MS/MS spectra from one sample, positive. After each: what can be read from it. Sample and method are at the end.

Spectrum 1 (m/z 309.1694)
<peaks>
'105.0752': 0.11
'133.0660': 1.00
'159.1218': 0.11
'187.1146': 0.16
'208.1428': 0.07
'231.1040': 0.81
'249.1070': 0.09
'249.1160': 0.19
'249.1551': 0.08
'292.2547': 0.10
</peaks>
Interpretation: Ion formula probably C17H25O5+. A better scan would help confirm this. tR 75 s.

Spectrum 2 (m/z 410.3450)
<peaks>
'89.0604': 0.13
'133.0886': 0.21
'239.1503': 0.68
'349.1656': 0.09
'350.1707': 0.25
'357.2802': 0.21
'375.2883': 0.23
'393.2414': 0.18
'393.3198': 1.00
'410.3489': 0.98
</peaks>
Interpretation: Ion formula probably C21H48NO6+. Likely class: Organooxygen compounds. A better scan would help confirm this. tR 86 s.
Fragment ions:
m/z 410.3489 C21H48NO6+ (precursor)
m/z 393.3198 C21H45O6+ loss of NH3
m/z 239.1503 C10H23O6+ loss of C11H25N

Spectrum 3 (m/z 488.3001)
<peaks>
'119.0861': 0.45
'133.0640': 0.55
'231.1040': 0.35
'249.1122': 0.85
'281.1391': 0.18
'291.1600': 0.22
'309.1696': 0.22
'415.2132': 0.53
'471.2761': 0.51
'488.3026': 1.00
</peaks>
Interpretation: Ion formula probably C28H42NO6+. tR 73 s.
Fragment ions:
m/z 488.3026 C28H42NO6+ (precursor)
m/z 471.2761 C28H39O6+ loss of NH3
m/z 415.2132 C24H31O6+ loss of C4H11N
m/z 309.1696 C17H25O5+ loss of C11H17NO
m/z 291.1600 C17H23O4+ loss of C11H19NO2
m/z 281.1391 C15H21O5+
m/z 249.1122 C14H17O4+
m/z 231.1040 C17H13N+•
m/z 133.0640 C9H9O+
m/z 119.0861 C9H11+

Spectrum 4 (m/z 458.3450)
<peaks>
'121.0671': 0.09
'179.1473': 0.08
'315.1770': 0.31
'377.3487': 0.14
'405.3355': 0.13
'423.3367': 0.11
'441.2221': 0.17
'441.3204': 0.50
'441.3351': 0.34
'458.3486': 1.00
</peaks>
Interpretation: Composition C25H48NO6+; not identified further. A better scan would help confirm this. tR 88 s.

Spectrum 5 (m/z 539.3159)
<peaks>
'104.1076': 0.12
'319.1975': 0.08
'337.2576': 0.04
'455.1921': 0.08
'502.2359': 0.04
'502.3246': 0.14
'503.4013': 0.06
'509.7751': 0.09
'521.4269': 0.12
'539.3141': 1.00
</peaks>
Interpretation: Fragments with one fitting formula: 104.1076 C5H14NO+. tR 76 s.

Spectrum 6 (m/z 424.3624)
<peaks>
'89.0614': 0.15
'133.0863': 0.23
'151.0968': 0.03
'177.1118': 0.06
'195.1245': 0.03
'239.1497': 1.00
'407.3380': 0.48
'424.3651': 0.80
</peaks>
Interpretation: [M+NH4]+ of C22H46O6; probably Laureth-5, CCCCCCCCCCCCOCCOCCOCCOCCOCCO or a near isomer. Likely class: Organooxygen compounds. tR 100 s.
Possible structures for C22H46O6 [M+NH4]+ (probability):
Laureth-5, CCCCCCCCCCCCOCCOCCOCCOCCOCCO, p=0.78
CCCCCCCCCCC(C)OCCOCCOCCOCCOCCO, p=0.04
something else, p=0.18
Fragment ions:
m/z 424.3651 C22H50NO6+ (precursor)
m/z 407.3380 C22H47O6+ loss of NH3
m/z 239.1497 C10H23O6+ loss of C12H27N

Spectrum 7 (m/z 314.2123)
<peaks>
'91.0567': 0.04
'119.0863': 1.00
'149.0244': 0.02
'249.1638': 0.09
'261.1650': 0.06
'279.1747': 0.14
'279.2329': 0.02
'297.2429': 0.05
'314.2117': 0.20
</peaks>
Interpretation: C20H28NO2+; most likely C20H24O2 as [M+NH4]+. No structure assigned. tR 75 s.
Fragment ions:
m/z 314.2117 C20H28NO2+ (precursor)
m/z 279.1747 C20H23O+ loss of H2O + NH3
m/z 261.1650 C20H21+ loss of 2 H2O + NH3
m/z 249.1638 C19H21+ loss of CH7NO2
m/z 119.0863 C9H11+ loss of C11H17NO2

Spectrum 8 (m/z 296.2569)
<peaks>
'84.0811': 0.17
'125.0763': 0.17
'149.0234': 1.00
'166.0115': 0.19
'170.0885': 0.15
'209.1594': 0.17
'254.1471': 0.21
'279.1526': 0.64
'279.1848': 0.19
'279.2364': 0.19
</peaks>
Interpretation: Fragments with one fitting formula: 84.0811 C5H10N+. tR 87 s.

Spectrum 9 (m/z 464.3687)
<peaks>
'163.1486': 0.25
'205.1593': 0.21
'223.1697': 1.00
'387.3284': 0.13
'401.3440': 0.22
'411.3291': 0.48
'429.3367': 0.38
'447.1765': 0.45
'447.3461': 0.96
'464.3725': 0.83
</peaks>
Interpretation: C28H50NO4+; most likely C28H46O4 as [M+NH4]+. No structure assigned. tR 93 s.
Fragment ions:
m/z 464.3725 C28H50NO4+ (precursor)
m/z 447.3461 C28H47O4+ loss of NH3
m/z 429.3367 C28H45O3+ loss of H2O + NH3
m/z 411.3291 C28H43O2+ loss of 2 H2O + NH3
m/z 401.3440 C27H45O2+ loss of CH5NO2
m/z 387.3284 C26H43O2+ loss of C2H7NO2
m/z 223.1697 C14H23O2+
m/z 205.1593 C14H21O+
m/z 163.1486 C12H19+

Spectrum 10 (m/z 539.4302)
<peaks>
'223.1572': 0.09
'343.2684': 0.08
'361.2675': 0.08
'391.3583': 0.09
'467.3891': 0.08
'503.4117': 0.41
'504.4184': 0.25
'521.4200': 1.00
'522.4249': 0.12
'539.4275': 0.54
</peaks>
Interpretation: Ion formula probably C32H59O6+. tR 88 s.
Possible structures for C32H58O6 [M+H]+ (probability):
13,20-dioxodotriacontanedioic acid, O=C(O)CCCCCCCCCCCC(=O)CCCCCCC(=O)CCCCCCCCCCCC(=O)O, p=0.10
something else, p=0.90
Fragment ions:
m/z 539.4275 C32H59O6+ (precursor)
m/z 521.4200 C32H57O5+ loss of H2O
m/z 504.4184 C32H56O4+•
m/z 503.4117 C32H55O4+ loss of 2 H2O
m/z 467.3891 C32H51O2+ loss of H8O4
m/z 391.3583 C26H47O2+ loss of C6H12O4

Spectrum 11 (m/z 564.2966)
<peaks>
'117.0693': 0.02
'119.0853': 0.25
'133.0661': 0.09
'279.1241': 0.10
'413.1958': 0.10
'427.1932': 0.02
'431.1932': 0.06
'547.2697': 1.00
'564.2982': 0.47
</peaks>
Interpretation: Ion formula probably C33H42NO7+. tR 89 s.
Fragment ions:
m/z 564.2982 C33H42NO7+ (precursor)
m/z 547.2697 C33H39O7+ loss of NH3
m/z 413.1958 C24H29O6+ loss of C9H13NO
m/z 279.1241 C15H19O5+
m/z 133.0661 C9H9O+
m/z 119.0853 C9H11+

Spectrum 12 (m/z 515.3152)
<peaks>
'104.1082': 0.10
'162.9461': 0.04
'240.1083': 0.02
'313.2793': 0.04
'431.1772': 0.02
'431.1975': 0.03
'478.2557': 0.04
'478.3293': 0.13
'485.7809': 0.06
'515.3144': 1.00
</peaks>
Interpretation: Fragments with one fitting formula: 104.1082 C5H14NO+. tR 99 s.

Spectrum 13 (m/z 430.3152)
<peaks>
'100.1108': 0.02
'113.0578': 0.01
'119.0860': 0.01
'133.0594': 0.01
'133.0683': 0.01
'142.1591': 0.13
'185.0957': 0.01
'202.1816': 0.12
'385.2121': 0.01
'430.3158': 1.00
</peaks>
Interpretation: Ion formula probably C23H44NO6+. This spectrum alone may not be enough to confirm it. tR 75 s.
Fragment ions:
m/z 430.3158 C23H44NO6+ (precursor)
m/z 202.1816 C11H24NO2+
m/z 185.0957 C13H13O+
m/z 119.0860 C9H11+

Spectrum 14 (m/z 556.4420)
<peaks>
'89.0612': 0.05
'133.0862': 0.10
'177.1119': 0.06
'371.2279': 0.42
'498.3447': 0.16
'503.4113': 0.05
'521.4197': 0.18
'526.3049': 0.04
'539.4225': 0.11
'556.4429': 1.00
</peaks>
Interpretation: Tentatively Octaethylene glycol monododecyl ether, CCCCCCCCCCCCOCCOCCOCCOCCOCCOCCOCCOCCO or a related isomer (C28H58O9, [M+NH4]+). Likely class: Organooxygen compounds. tR 91 s.
Possible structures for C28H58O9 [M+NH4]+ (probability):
Octaethylene glycol monododecyl ether, CCCCCCCCCCCCOCCOCCOCCOCCOCCOCCOCCOCCO, p=0.60
CCCCCCCCCCC(C)OCCOCCOCCOCCOCCOCCOCCOCCO (in silico), p=0.03
something else, p=0.37
Fragment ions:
m/z 556.4429 C28H62NO9+ (precursor)
m/z 371.2279 C16H35O9+ loss of C12H27N
m/z 177.1119 C8H17O4+
m/z 133.0862 C6H13O3+

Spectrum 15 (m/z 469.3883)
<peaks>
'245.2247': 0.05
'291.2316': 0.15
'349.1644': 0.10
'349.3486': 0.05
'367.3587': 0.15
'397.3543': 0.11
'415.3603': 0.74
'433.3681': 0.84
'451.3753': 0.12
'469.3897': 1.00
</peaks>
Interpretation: Neutral losses: 2 H2O to 433.3681, 3 H2O to 415.3603. Tentative formulas, best first: C28H53O5+ 0.90. Top candidate: [M+H]+ of C28H52O5. Assuming C28H53O5+: main product ions: 433.3681 C28H49O3+, 415.3603 C28H47O2+, 367.3587 C24H47O2+, 349.3486 C24H45O+. tR 88 s.

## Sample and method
Sample metadata: run type: pooled QC; method: reversed-phase LC-MS, positive mode, QTOF
Data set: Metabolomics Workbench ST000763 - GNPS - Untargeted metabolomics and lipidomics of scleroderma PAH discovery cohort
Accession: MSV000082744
